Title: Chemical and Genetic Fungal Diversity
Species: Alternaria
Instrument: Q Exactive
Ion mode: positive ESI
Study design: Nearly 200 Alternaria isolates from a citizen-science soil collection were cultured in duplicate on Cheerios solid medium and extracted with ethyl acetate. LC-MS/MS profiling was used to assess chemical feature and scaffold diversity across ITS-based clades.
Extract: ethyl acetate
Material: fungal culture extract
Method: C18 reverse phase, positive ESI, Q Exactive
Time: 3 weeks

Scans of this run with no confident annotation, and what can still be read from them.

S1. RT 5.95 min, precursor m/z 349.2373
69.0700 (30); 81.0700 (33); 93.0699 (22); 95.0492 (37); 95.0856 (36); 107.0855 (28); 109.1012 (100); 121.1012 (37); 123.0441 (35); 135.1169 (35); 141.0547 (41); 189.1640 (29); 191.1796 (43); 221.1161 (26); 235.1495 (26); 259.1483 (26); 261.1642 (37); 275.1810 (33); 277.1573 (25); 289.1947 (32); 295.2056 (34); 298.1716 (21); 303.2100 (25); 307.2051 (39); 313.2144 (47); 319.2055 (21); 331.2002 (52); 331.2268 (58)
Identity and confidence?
Ion C21H33O4+, likely [M+H]+ of C21H32O4; structure open. Class: Prenol lipids.
Structure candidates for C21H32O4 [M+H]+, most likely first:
  ACTG toxin B, CC(C)=CCC=C(C)C1CCC(C)(O)C1CC1=C(O)CCC(O)C1=O: 0.05
  Tricycloalternarene I, CC(C)=CCCC(C)(O)C1CCC2(C)OC3=C(CC12)C(=O)C(O)CC3: 0.03
  CC(C)=CCCC(C)C1(O)CCC2(C)OC3=C(CC21)C(=O)C(O)CC3: 0.03
  Tricycloalternarene a, CC(C)=CCCC(C)C1CCC(C)(O)C12CC1=C(O2)C(O)CCC1=O: 0.03
  something else: 0.86
Fragment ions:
  69.0700 C5H9+
  81.0700 C6H9+
  93.0699 C7H9+
  95.0492 C6H7O+
  95.0856 C7H11+
  107.0855 C8H11+
  109.1012 C8H13+
  121.1012 C9H13+
  123.0441 C7H7O2+
  135.1169 C10H15+
  141.0547 C7H9O3+
  189.1640 C14H21+
  191.1796 C14H23+
  261.1642 C20H21+
  295.2056 C21H27O+
  331.2268 C21H31O3+

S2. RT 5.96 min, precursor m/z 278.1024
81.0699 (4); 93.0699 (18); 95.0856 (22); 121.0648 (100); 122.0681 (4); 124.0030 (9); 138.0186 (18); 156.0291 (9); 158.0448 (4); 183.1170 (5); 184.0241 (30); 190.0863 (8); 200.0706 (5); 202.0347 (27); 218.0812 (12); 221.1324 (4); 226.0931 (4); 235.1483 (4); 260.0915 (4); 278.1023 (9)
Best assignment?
Likely MCA17-1, CC=CC=CC=CC(O)=C1C(=O)NC(CC(=O)O)C1=O (C14H15NO5, [M+H]+).
Structure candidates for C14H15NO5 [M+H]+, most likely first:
  MCA17-1, CC=CC=CC=CC(O)=C1C(=O)NC(CC(=O)O)C1=O: 0.73
  something else: 0.27
Fragment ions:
  93.0699 C7H9+
  95.0856 C7H11+
  121.0648 C8H9O+
  138.0186 C6H4NO3+
  156.0291 C6H6NO4+
  184.0241 C7H6NO5+
  190.0863 C11H12NO2+
  200.0706 C12H10NO2+
  218.0812 C12H12NO3+
  260.0915 C14H14NO4+
  278.1023 C14H16NO5+ precursor

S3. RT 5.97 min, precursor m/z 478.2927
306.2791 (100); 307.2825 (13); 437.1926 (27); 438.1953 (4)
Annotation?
[M+H]+ of C23H44NO7P; a weak lead is GP-NAE 18:2, CCCCCC=CCC=CCCCCCCCC(=O)NCCOP(=O)(O)OCC(O)CO or something close to it. Class: Glycerophospholipids.
Structure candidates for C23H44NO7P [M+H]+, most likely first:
  GP-NAE 18:2, CCCCCC=CCC=CCCCCCCCC(=O)NCCOP(=O)(O)OCC(O)CO: 0.68
  something else: 0.32
Fragment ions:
  306.2791 C20H36NO+

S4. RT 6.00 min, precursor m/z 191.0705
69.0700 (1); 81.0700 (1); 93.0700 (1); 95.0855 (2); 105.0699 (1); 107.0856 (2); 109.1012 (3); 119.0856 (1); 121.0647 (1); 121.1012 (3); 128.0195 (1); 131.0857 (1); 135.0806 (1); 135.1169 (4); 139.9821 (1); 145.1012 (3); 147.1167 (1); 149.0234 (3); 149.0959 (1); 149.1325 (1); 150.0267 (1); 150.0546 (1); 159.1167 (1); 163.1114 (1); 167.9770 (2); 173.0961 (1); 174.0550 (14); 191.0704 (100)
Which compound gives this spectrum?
The ion is C11H11O3+. May be an in-source fragment.

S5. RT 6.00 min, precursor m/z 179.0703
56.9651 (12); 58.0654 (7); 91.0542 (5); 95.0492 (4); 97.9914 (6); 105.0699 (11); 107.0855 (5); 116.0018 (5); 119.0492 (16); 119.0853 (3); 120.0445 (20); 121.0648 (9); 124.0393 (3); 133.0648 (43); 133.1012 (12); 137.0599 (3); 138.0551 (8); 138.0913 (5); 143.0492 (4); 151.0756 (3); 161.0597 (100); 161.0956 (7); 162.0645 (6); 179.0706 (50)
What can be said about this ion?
Ion C10H11O3+, likely [M+H]+ of C10H10O3; structure open.
Fragment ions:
  91.0542 C7H7+
  105.0699 C8H9+
  107.0855 C8H11+
  119.0492 C8H7O+
  121.0648 C8H9O+
  133.0648 C9H9O+
  143.0492 C10H7O+
  161.0597 C10H9O2+
  179.0706 C10H11O3+ precursor

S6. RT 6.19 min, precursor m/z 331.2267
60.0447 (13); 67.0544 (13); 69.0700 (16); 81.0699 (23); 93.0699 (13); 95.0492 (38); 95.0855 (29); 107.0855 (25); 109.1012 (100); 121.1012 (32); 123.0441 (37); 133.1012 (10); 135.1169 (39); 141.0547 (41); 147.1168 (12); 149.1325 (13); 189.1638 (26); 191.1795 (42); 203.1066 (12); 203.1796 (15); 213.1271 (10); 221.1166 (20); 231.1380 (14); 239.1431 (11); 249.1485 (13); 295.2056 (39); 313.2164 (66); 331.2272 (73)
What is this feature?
Ion C21H31O3+, likely [M+H]+ of C21H30O3; structure open.
Fragment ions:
  67.0544 C5H7+
  69.0700 C5H9+
  81.0699 C6H9+
  93.0699 C7H9+
  95.0492 C6H7O+
  95.0855 C7H11+
  107.0855 C8H11+
  109.1012 C8H13+
  121.1012 C9H13+
  123.0441 C7H7O2+
  133.1012 C10H13+
  135.1169 C10H15+
  141.0547 C7H9O3+
  147.1168 C11H15+
  149.1325 C11H17+
  189.1638 C14H21+
  191.1795 C14H23+
  203.1066 C13H15O2+
  203.1796 C15H23+
  213.1271 C15H17O+
  221.1166 C13H17O3+
  231.1380 C15H19O2+
  249.1485 C15H21O3+
  295.2056 C21H27O+
  313.2164 C21H29O2+
  331.2272 C21H31O3+ precursor

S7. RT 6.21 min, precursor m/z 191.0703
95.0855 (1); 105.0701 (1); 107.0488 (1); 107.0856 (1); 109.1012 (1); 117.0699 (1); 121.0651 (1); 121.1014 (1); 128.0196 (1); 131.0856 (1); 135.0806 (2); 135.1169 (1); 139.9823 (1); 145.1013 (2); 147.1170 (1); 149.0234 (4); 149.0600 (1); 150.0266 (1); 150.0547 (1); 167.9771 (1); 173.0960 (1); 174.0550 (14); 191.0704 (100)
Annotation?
Likely calcium adduct ion: CaC5H15N2O3+.

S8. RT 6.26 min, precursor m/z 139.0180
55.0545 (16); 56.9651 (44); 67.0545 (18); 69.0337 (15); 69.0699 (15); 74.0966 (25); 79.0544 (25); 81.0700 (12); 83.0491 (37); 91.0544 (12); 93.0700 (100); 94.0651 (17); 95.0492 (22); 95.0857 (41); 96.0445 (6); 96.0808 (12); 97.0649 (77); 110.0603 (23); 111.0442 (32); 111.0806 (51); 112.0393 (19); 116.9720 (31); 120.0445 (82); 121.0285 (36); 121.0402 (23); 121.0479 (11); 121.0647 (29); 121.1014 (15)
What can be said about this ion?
Likely calcium adduct ion: CaC4H7N2O+. A better scan would help confirm this.

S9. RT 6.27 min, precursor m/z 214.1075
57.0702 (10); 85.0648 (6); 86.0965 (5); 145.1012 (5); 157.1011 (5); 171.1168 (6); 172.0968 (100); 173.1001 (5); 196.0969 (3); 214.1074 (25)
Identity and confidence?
Ion C10H16NO4+, likely [M+H]+ of C10H15NO4; structure open.
Fragment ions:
  57.0702 C4H9+
  85.0648 C5H9O+
  86.0965 C5H12N+
  172.0968 C8H14NO3+
  214.1074 C10H16NO4+ precursor

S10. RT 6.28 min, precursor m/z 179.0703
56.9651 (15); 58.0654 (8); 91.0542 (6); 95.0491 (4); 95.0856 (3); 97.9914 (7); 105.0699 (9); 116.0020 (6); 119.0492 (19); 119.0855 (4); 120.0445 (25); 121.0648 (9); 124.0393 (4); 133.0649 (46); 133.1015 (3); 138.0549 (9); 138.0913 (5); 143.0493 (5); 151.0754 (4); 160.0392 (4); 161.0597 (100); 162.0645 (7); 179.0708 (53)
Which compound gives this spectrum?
Ion C10H11O3+, likely [M+H]+ of C10H10O3; structure open.
Fragment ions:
  91.0542 C7H7+
  95.0491 C6H7O+
  105.0699 C8H9+
  119.0492 C8H7O+
  121.0648 C8H9O+
  133.0649 C9H9O+
  143.0493 C10H7O+
  161.0597 C10H9O2+
  179.0708 C10H11O3+ precursor

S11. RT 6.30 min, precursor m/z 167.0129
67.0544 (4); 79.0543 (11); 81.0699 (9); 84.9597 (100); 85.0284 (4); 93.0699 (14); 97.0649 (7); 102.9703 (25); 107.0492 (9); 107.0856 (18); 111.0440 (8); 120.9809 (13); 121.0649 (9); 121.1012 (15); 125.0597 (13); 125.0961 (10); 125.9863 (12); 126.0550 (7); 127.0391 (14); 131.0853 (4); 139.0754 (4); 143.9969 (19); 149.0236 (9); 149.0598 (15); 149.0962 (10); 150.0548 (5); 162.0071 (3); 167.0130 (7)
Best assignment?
Likely calcium adduct ion: CaC5H7N2O2+.

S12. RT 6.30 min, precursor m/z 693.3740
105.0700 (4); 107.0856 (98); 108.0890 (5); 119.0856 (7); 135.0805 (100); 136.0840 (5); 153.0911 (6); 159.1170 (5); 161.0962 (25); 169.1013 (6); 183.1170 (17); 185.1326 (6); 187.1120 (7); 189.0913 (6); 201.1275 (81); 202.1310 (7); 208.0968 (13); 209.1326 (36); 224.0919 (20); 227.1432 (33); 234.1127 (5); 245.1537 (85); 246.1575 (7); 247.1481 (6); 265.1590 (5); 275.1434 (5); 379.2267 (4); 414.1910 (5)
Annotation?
Candidate ion formulas, none certain: C39H53N2O9+ 0.13. Low-mass fragments fit 169.1013 C13H13+, 135.0805 C9H11O+, 119.0856 C9H11+, 107.0856 C8H11+.

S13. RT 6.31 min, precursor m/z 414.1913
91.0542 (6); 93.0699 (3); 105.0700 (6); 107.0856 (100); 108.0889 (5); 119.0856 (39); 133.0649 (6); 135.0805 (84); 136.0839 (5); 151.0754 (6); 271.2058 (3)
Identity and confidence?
Candidate ion formulas, none certain: C23H28NO6+ 0.87. Assuming C23H28NO6+: fragment formulas: 151.0754 C9H11O2+, 135.0805 C9H11O+, 133.0649 C9H9O+, 119.0856 C9H11+, 107.0856 C8H11+, 105.0700 C8H9+, 91.0542 C7H7+.

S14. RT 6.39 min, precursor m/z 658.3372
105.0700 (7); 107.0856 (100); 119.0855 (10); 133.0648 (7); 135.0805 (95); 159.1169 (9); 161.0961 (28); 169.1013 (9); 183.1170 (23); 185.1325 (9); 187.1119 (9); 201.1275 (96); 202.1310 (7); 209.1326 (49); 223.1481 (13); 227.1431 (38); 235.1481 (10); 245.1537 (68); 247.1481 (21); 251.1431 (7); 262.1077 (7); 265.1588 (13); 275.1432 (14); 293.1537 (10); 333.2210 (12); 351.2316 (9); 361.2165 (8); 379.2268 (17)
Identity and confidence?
Candidate ion formulas, none certain: C39H48NO8+ 0.43. Low-mass fragments fit 169.1013 C13H13+, 159.1169 C12H15+, 135.0805 C9H11O+, 119.0855 C9H11+, 107.0856 C8H11+, 105.0700 C8H9+.

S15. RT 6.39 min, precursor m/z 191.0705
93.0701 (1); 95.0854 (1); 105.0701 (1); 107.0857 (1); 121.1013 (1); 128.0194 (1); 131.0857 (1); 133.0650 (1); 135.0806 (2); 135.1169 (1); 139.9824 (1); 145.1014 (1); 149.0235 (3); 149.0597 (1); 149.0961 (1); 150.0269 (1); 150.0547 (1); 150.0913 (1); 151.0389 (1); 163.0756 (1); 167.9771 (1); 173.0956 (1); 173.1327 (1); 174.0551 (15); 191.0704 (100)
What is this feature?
Likely calcium adduct ion: CaC5H15N2O3+.

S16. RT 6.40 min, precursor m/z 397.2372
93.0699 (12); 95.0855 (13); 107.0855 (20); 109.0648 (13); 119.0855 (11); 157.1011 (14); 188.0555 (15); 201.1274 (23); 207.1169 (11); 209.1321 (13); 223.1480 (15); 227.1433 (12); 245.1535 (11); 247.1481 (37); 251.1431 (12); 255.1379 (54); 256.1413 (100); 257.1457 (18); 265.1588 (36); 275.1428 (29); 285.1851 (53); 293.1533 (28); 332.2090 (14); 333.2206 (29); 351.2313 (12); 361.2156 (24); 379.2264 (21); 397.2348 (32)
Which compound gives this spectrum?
Tentative composition C25H33O4+.
Structure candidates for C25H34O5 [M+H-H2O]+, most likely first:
  CC(C=CC(=O)O)=CC(C)=CC1C(=CC(=O)CO)C(C)=CC2CC(C)C(O)C(C)C21: 0.21
  something else: 0.79
Fragment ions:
  93.0699 C7H9+
  95.0855 C7H11+
  107.0855 C8H11+
  109.0648 C7H9O+
  119.0855 C9H11+
  157.1011 C12H13+
  201.1274 C14H17O+
  207.1169 C16H15+
  209.1321 C16H17+
  223.1480 C17H19+
  227.1433 C16H19O+
  245.1535 C16H21O2+
  247.1481 C19H19+
  251.1431 C18H19O+
  255.1379 C17H19O2+
  265.1588 C19H21O+
  285.1851 C19H25O2+
  293.1533 C20H21O2+
  333.2206 C24H29O+
  351.2313 C24H31O2+
  361.2156 C25H29O2+
  379.2264 C25H31O3+
  397.2348 C25H33O4+ precursor

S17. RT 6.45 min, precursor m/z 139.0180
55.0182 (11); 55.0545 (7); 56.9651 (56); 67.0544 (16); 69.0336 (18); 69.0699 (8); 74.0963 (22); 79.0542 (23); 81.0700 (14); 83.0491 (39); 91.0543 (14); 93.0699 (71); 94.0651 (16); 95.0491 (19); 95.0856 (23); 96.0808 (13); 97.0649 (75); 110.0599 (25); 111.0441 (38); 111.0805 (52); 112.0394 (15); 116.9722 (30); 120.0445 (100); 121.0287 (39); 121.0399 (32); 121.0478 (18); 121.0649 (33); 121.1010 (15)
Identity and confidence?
Likely calcium adduct ion: CaC4H7N2O+. A better scan would help confirm this.

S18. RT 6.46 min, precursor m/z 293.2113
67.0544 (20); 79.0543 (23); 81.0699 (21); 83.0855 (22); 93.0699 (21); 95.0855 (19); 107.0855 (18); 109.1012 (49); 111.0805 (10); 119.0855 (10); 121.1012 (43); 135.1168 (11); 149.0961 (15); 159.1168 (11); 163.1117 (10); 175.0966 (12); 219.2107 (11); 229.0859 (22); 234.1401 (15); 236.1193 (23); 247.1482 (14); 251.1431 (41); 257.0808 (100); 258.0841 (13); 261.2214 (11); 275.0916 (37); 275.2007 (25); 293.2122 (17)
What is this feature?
The ion is C18H29O3+.
Fragment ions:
  67.0544 C5H7+
  79.0543 C6H7+
  81.0699 C6H9+
  83.0855 C6H11+
  93.0699 C7H9+
  95.0855 C7H11+
  107.0855 C8H11+
  109.1012 C8H13+
  111.0805 C7H11O+
  119.0855 C9H11+
  121.1012 C9H13+
  135.1168 C10H15+
  149.0961 C10H13O+
  159.1168 C12H15+
  163.1117 C11H15O+
  219.2107 C16H27+
  275.2007 C18H27O2+
  293.2122 C18H29O3+ precursor

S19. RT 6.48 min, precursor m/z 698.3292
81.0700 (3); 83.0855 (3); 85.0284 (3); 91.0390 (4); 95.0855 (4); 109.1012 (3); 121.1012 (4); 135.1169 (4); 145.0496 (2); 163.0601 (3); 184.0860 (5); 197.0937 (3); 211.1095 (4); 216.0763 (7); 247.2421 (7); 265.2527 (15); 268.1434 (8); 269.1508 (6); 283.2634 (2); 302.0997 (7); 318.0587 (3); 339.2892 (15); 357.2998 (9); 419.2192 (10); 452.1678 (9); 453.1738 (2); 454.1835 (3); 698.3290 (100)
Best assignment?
Candidate ion formulas, none certain: C34H53NO12P+ 0.55; C39H49NNaO9+ 0.09. Assuming C34H53NO12P+: main product ions: 454.1835 C18H33NO10P+, 452.1678 C18H31NO10P+, 419.2192 C20H36O7P+, 357.2998 C21H41O4+, 339.2892 C21H39O3+, 318.0587 C8H17NO10P+, 302.0997 C9H21NO8P+, 283.2634 C18H35O2+, 269.1508 C11H26O5P+, 265.2527 C18H33O+, 247.2421 C18H31+, 211.1095 C8H20O4P+, 197.0937 C7H18O4P+, 163.0601 C6H11O5+, 145.0496 C6H9O4+, 135.1169 C10H15+, 121.1012 C9H13+, 109.1012 C8H13+, 95.0855 C7H11+, 91.0390 C3H7O3+, 85.0284 C4H5O2+, 83.0855 C6H11+, 81.0700 C6H9+.
